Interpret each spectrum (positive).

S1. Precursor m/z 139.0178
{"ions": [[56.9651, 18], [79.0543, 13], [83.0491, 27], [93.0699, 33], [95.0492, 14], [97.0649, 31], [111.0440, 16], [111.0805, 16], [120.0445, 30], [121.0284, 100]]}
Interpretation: Likely calcium adduct ion: CaC4H7N2O+. A better scan would help confirm this. tR 5.3 min.

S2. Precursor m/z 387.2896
{"ions": [[81.0699, 37, "C6H9+"], [93.0699, 20, "C7H9+"], [95.0855, 38, "C7H11+"], [107.0855, 26, "C8H11+"], [109.1012, 31, "C8H13+"], [121.1012, 27, "C9H13+"], [123.1167, 21, "C9H15+"], [369.2415, 100], [369.2802, 23], [387.2894, 32, "C25H39O3+ (precursor)"]]}
Interpretation: Composition C25H39O3+; not identified further. Likely class: Prenol lipids. tR 5.3 min.

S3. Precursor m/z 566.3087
{"ions": [[81.0699, 8, "C6H9+"], [86.0964, 32, "C5H12N+"], [100.1120, 9, "C6H14N+"], [129.0658, 11], [142.0263, 100, "C2H9NO4P+"], [194.1175, 51, "C11H16NO2+"], [197.1283, 10], [425.2755, 36], [453.2696, 13], [538.3598, 34]]}
Interpretation: Likely formula C26H48NO10P ([M+H]+, ion C26H49NO10P+). tR 5.3 min.

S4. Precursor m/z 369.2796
{"ions": [[81.0699, 64, "C6H9+"], [95.0855, 86, "C7H11+"], [107.0855, 69, "C8H11+"], [109.1011, 70, "C8H13+"], [119.0855, 47, "C9H11+"], [121.1011, 64, "C9H13+"], [147.1167, 46, "C11H15+"], [149.1324, 46, "C11H17+"], [159.1167, 49, "C12H15+"], [295.2499, 100]]}
Interpretation: Composition C25H37O2+; not identified further. tR 5.4 min.

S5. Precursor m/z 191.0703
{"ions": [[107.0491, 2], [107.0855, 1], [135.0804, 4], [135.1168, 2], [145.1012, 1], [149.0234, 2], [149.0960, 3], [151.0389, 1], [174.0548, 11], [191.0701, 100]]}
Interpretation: Composition C11H11O3+; not identified further. May be an in-source fragment. tR 5.5 min.

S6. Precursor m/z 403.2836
{"ions": [[81.0699, 74, "C6H9+"], [93.0698, 56, "C7H9+"], [95.0855, 100, "C7H11+"], [107.0854, 69, "C8H11+"], [109.1011, 51, "C8H13+"], [121.1011, 81, "C9H13+"], [135.1167, 54, "C10H15+"], [147.1167, 48, "C11H15+"], [367.2626, 64, "C25H35O2+"], [385.2732, 70, "C25H37O3+"]]}
Interpretation: Tentatively terpestacin, CC1=CCC2(C)C(=O)C(O)=C(C(C)CO)C2CC=C(C)C(O)CCC(C)=CCC1 (C25H38O4, [M+H]+). tR 5.5 min.
Structure candidates for C25H38O4 [M+H]+, most likely first: 0.51 terpestacin, CC1=CCC2(C)C(=O)C(O)=C(C(C)CO)C2CC=C(C)C(O)CCC(C)=CCC1 | 0.49 something else

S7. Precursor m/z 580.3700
{"ions": [[100.1121, 62, "C6H14N+"], [114.0550, 28, "C5H8NO2+"], [194.1175, 100, "C11H16NO2+"], [197.1284, 18, "C10H17N2O2+"], [212.1281, 16, "C11H18NO3+"], [425.2754, 51, "C21H37N4O5+"], [439.2909, 33, "C22H39N4O5+"], [467.2858, 30, "C23H39N4O6+"], [552.3757, 48, "C28H50N5O6+"], [580.3696, 59, "C29H50N5O7+ (precursor)"]]}
Interpretation: Likely destruxin B2, CC(C)CC1OC(=O)CCNC(=O)C(C)N(C)C(=O)C(C(C)C)N(C)C(=O)C(C(C)C)NC(=O)C2CCCN2C1=O or a close isomer (C29H49N5O7, [M+H]+). Likely class: Peptidomimetics. tR 5.6 min.

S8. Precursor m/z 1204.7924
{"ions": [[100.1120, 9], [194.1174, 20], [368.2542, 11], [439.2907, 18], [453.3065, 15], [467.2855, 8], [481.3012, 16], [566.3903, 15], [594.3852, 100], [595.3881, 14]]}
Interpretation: Tentative composition C60H106N11O14+. This ion alone may not settle the call. Much of the strong signal is not assigned to this ion. tR 5.6 min.

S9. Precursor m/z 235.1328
{"ions": [[147.1167, 18, "C11H15+"], [157.1011, 24, "C12H13+"], [159.1168, 35, "C12H15+"], [175.1117, 33, "C12H15O+"], [185.0960, 21, "C13H13O+"], [189.1273, 30, "C13H17O+"], [191.1429, 20, "C13H19O+"], [203.1065, 26, "C13H15O2+"], [217.0859, 30], [235.1324, 100, "C14H19O3+ (precursor)"]]}
Interpretation: Likely formula C14H18O3 ([M+H]+, ion C14H19O3+). tR 5.6 min.
Structure candidates for C14H18O3 [M+H]+, most likely first: 0.28 Phomenin B, CC=C(C)C=C(C)c1cc(OC)c(C)c(=O)o1 | 0.14 CC=C(C)C=C(C)c1oc(=O)cc(OC)c1C | 0.04 CCC=C(C)C=Cc1cc(OC)c(C)c(=O)o1 | 0.54 something else

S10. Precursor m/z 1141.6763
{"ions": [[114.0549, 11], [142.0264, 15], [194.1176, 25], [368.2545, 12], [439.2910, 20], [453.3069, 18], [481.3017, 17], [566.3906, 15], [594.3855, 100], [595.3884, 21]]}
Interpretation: By mass alone: 114.0549 C5H8NO2+. tR 5.6 min.

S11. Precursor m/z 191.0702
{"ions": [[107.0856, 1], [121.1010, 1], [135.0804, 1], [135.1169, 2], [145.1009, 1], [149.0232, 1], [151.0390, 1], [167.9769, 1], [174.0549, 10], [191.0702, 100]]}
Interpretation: Likely calcium adduct ion: CaC5H15N2O3+. tR 5.7 min.

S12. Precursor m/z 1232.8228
{"ions": [[114.0549, 23, "C5H8NO2+"], [157.0970, 14, "C7H13N2O2+"], [194.1174, 43, "C11H16NO2+"], [213.1595, 8, "C11H21N2O2+"], [340.2223, 8, "C17H30N3O4+"], [368.2538, 9, "C19H34N3O4+"], [453.3064, 59], [481.3012, 51], [608.4009, 100], [609.4031, 14]]}
Interpretation: Composition C62H110N11O14+; not identified further. This ion alone may not settle the call. tR 5.7 min.

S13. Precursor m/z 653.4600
{"ions": [[58.0654, 15, "C3H8N+"], [100.1121, 14, "C6H14N+"], [114.0550, 43, "C5H8NO2+"], [157.0971, 31, "C7H13N2O2+"], [194.1176, 80, "C11H16NO2+"], [213.1596, 16, "C11H21N2O2+"], [368.2542, 13, "C19H34N3O4+"], [453.3069, 80, "C23H41N4O5+"], [481.3018, 71, "C24H41N4O6+"], [608.4014, 100, "C31H54N5O7+"]]}
Interpretation: Tentative composition C33H61N6O7+. tR 5.7 min.

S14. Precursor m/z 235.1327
{"ions": [[157.1011, 14, "C12H13+"], [159.1167, 16, "C12H15+"], [161.0960, 12, "C11H13O+"], [175.0754, 12, "C11H11O2+"], [175.1116, 19, "C12H15O+"], [185.0960, 11, "C13H13O+"], [189.0910, 13, "C12H13O2+"], [189.1274, 13, "C13H17O+"], [217.0858, 35], [235.1326, 100, "C14H19O3+ (precursor)"]]}
Interpretation: Likely formula C14H18O3 ([M+H]+, ion C14H19O3+). Likely class: Pyrans. tR 6.0 min.
Structure candidates for C14H18O3 [M+H]+, most likely first: 0.28 Phomenin B, CC=C(C)C=C(C)c1cc(OC)c(C)c(=O)o1 | 0.14 CC=C(C)C=C(C)c1oc(=O)cc(OC)c1C | 0.04 CCC=C(C)C=Cc1cc(OC)c(C)c(=O)o1 | 0.54 something else

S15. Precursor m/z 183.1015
{"ions": [[93.0698, 4, "C7H9+"], [97.0647, 4, "C6H9O+"], [111.0440, 8, "C6H7O2+"], [123.0440, 13, "C7H7O2+"], [123.0804, 5, "C8H11O+"], [125.0597, 11, "C7H9O2+"], [139.0753, 10, "C8H11O2+"], [165.0909, 9, "C10H13O2+"], [167.0702, 6, "C9H11O3+"], [183.1015, 100, "C10H15O3+ (precursor)"]]}
Interpretation: Likely formula C10H14O3 ([M+H]+, ion C10H15O3+). tR 6.0 min.

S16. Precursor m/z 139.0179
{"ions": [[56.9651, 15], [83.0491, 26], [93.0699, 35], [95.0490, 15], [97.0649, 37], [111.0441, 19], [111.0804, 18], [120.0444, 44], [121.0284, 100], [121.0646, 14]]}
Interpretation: No confident match or formula. tR 6.0 min.

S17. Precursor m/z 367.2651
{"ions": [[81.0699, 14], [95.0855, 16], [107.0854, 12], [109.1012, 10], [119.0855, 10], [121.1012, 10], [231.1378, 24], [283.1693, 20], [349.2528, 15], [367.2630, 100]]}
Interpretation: By mass alone: 121.1012 C9H13+, 119.0855 C9H11+, 109.1012 C8H13+, 107.0854 C8H11+, 95.0855 C7H11+, 81.0699 C6H9+. tR 6.0 min.

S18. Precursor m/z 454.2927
{"ions": [[58.0654, 7, "C3H8N+"], [70.0651, 5, "C4H8N+"], [126.1276, 4], [157.0970, 7], [166.1224, 3], [194.1174, 21, "C11H16NO2+"], [195.1208, 3], [282.2787, 100, "C18H36NO+"], [283.2822, 11], [368.2541, 3]]}
Interpretation: Likely GPNAE 16:0, CCCCCCCCCCCCCCCC(=O)NCCOP(=O)(O)OCC(O)CO or a close isomer (C21H44NO7P, [M+H]+). Likely class: Glycerophospholipids. tR 6.1 min.
Structure candidates for C21H44NO7P [M+H]+, most likely first: 0.77 GPNAE 16:0, CCCCCCCCCCCCCCCC(=O)NCCOP(=O)(O)OCC(O)CO | 0.23 something else

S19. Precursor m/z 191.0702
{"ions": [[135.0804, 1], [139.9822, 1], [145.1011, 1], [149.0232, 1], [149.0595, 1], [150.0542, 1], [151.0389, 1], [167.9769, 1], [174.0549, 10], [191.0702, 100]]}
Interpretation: Composition C11H11O3+; not identified further. May be an in-source fragment. tR 6.1 min.

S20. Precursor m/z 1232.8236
{"ions": [[114.0549, 15, "C5H8NO2+"], [157.0970, 8, "C7H13N2O2+"], [194.1174, 26, "C11H16NO2+"], [213.1595, 5, "C11H21N2O2+"], [453.3065, 42], [454.3094, 5], [481.3013, 41], [482.3045, 5], [608.4009, 100], [609.4031, 17]]}
Interpretation: Likely formula C31H53N5O7 ([2M+NH4]+, ion C62H110N11O14+). Likely class: Peptidomimetics. This ion alone may not settle the call. tR 6.1 min.

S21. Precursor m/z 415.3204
{"ions": [[58.0654, 14], [69.0700, 16, "C5H9+"], [119.0855, 15, "C9H11+"], [121.1011, 12, "C9H13+"], [125.0961, 16, "C8H13O+"], [157.1011, 17, "C12H13+"], [253.1950, 51, "C19H25+"], [271.2056, 100, "C19H27O+"], [272.2090, 15], [415.3204, 30, "C27H43O3+ (precursor)"]]}
Interpretation: Likely diosgenin, CC1CCC2(OC1)OC1CC3C4CC=C5CC(O)CCC5(C)C4CCC3(C)C1C2C or a close isomer (C27H42O3, [M+H]+). tR 6.1 min.
Structure candidates for C27H42O3 [M+H]+, most likely first: 0.23 diosgenin, CC1CCC2(OC1)OC1CC3C4CC=C5CC(O)CCC5(C)C4CCC3(C)C1C2C | 0.07 CC1CCC2(OC1)OC1CC3C4CC(O)C5CC=CCC5(C)C4CCC3(C)C1C2C | 0.04 Pseudodiosgenin, CC1=C(CCC(C)CO)OC2CC3C4CC=C5CC(O)CCC5(C)C4CCC3(C)C12 | 0.66 something else

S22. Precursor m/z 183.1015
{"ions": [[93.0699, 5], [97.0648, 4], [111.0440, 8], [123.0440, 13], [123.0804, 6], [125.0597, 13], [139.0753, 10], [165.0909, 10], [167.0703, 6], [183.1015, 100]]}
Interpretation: Losses from the precursor: H2O to 165.0909, C2H4O2 to 123.0804. By mass alone: 139.0753 C8H11O2+, 125.0597 C7H9O2+, 123.0804 C8H11O+, 123.0440 C7H7O2+, 111.0440 C6H7O2+, 97.0648 C6H9O+, 93.0699 C7H9+. tR 6.1 min.

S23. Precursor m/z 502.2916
{"ions": [[86.0600, 3], [86.0964, 11, "C5H12N+"], [104.1069, 3], [124.9998, 3], [163.0154, 3], [176.9922, 3], [184.0733, 3], [195.0028, 100, "C3H9NaO6P+"], [308.2945, 5, "C20H38NO+"], [502.2845, 4, "C23H46NNaO7P+ (precursor)"]]}
Interpretation: Tentative composition C23H46NNaO7P+. A better scan would help confirm this. tR 6.3 min.
Structure candidates for C23H46NO7P [M+Na]+, most likely first: 0.30 GP-NAE 18:1, CCCCCCCCC=CCCCCCCCC(=O)NCCOP(=O)(O)OCC(O)CO | 0.04 CCCCCCCCC=CCCCCCCCC(=O)C(CN)OP(=O)(O)OCC(O)CO | 0.66 something else

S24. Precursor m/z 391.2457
{"ions": [[57.0701, 2, "C4H9+"], [71.0856, 3, "C5H11+"], [95.0855, 1, "C7H11+"], [145.0972, 1], [149.0232, 19, "C8H5O3+"], [150.0268, 1], [167.0338, 2, "C8H7O4+"], [213.1275, 1, "C15H17O+"], [349.2525, 2], [391.2450, 100, "C21H36NaO5+ (precursor)"]]}
Interpretation: Tentative composition C21H36NaO5+. A better scan would help confirm this. tR 6.3 min.

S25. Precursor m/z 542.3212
{"ions": [[81.0699, 2], [86.0964, 20, "C5H12N+"], [95.0855, 2], [104.1069, 100, "C5H14NO+"], [105.1102, 2], [146.9817, 30, "C2H5NaO4P+"], [337.2734, 8, "C21H37O3+"], [483.2478, 53, "C23H41NaO7P+"], [484.2509, 7], [542.3218, 20, "C26H50NNaO7P+ (precursor)"]]}
Interpretation: Likely formula C26H50NO7P ([M+Na]+, ion C26H50NNaO7P+). Likely class: Glycerophospholipids. tR 6.3 min.

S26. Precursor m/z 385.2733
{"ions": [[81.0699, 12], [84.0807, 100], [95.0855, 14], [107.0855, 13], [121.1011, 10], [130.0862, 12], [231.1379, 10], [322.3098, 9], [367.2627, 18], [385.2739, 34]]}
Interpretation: Losses from the precursor: H2O to 367.2627. By mass alone: 130.0862 C6H12NO2+, 121.1011 C9H13+, 107.0855 C8H11+, 95.0855 C7H11+, 84.0807 C5H10N+, 81.0699 C6H9+. tR 6.4 min.

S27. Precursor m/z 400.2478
{"ions": [[81.0698, 11, "C6H9+"], [105.0698, 16, "C8H9+"], [107.0854, 14, "C8H11+"], [145.1010, 20, "C11H13+"], [196.0967, 25, "C10H14NO3+"], [201.1636, 67, "C15H21+"], [296.2944, 100], [297.2978, 25], [382.2373, 13, "C24H32NO3+"], [400.2477, 24, "C24H34NO4+ (precursor)"]]}
Interpretation: Likely formula C24H33NO4 ([M+H]+, ion C24H34NO4+). tR 6.4 min.
Structure candidates for C24H33NO4 [M+H]+, most likely first: 0.26 CC=CC=CC1C=CC2CC(C)CCC2C1(C)C(=O)C1C(=O)NC(C(C)O)C1=O | 0.16 CC=CC=CC1C=CC2CC(C)CCC2C1(C)C(O)=C1C(=O)C(CO)N(C)C1=O | 0.58 something else

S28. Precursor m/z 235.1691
{"ions": [[57.0701, 13, "C4H9+"], [123.0440, 1], [175.0751, 1], [179.1065, 20, "C11H15O2+"], [180.1098, 1], [189.0906, 1], [191.0704, 1], [217.0856, 2], [235.1690, 100, "C15H23O2+ (precursor)"]]}
Interpretation: [M+H]+ of C15H22O2, probably 3,5-Ditert-butyl-4-hydroxybenzaldehyde, CC(C)(C)c1cc(C=O)cc(C(C)(C)C)c1O. tR 6.5 min.
Structure candidates for C15H22O2 [M+H]+, most likely first: 0.88 3,5-Ditert-butyl-4-hydroxybenzaldehyde, CC(C)(C)c1cc(C=O)cc(C(C)(C)C)c1O | 0.06 3,5-Di-tert-butylsalicylaldehyde, CC(C)(C)c1cc(C=O)c(O)c(C(C)(C)C)c1 | 0.06 something else

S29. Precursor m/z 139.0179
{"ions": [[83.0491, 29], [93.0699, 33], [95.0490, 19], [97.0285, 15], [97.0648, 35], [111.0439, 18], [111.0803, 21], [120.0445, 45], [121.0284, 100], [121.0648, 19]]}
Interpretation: Likely calcium adduct ion: CaC4H7N2O+. A better scan would help confirm this. tR 6.5 min.

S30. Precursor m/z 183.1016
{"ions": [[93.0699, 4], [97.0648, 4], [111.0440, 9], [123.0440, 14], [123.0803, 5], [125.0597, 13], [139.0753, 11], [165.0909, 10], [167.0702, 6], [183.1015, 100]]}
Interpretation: Losses from the precursor: H2O to 165.0909, C2H4O2 to 123.0803. By mass alone: 125.0597 C7H9O2+, 123.0803 C8H11O+, 123.0440 C7H7O2+, 111.0440 C6H7O2+, 97.0648 C6H9O+, 93.0699 C7H9+. tR 6.5 min.

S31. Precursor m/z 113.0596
{"ions": [[67.0543, 3, "C5H7+"], [68.0496, 4], [69.0336, 66, "C4H5O+"], [69.0700, 3, "C5H9+"], [70.0288, 4], [70.0652, 2], [79.0542, 4], [96.0080, 2], [96.0807, 6], [113.0597, 100, "C6H9O2+ (precursor)"]]}
Interpretation: Tentatively (Hydroxyethyl)methacrylate, C=C(C)C(=O)OCCO (C6H10O3, [M+H-H2O]+). tR 6.5 min.
Structure candidates for C6H10O3 [M+H-H2O]+, most likely first: 0.67 (Hydroxyethyl)methacrylate, C=C(C)C(=O)OCCO | 0.33 something else

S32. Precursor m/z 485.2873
{"ions": [[57.0702, 11, "C4H9+"], [71.0856, 10, "C5H11+"], [81.0699, 5, "C6H9+"], [85.1012, 8, "C6H13+"], [95.0855, 7, "C7H11+"], [155.0104, 13, "C3H8O5P+"], [221.0784, 14], [313.2736, 100, "C19H37O3+"], [314.2769, 12], [485.2829, 26, "C22H46O9P+ (precursor)"]]}
Interpretation: A weak lead: LPG 16:0, C22H45O9P, [M+H]+. tR 6.7 min.

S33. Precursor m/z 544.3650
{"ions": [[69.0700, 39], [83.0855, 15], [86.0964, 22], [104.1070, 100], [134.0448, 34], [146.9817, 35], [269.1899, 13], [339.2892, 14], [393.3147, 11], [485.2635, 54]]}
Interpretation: By mass alone: 104.1070 C5H14NO+, 86.0964 C5H12N+, 83.0855 C6H11+, 69.0700 C5H9+. tR 6.7 min.

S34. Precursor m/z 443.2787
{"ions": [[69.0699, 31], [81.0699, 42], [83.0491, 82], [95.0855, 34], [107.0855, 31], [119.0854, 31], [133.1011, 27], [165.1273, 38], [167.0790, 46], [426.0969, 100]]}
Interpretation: By mass alone: 165.1273 C11H17O+, 133.1011 C10H13+, 119.0854 C9H11+, 107.0855 C8H11+, 95.0855 C7H11+, 83.0491 C5H7O+, 81.0699 C6H9+, 69.0699 C5H9+. tR 6.8 min.

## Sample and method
Organism: Alternaria
Mass spectrometer: Q Exactive
Time: 3 weeks
Material: fungal culture extract
Method: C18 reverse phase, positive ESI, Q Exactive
Extract: ethyl acetate
Project: Chemical and Genetic Fungal Diversity
Tags: LCMS, ALTERNARIA
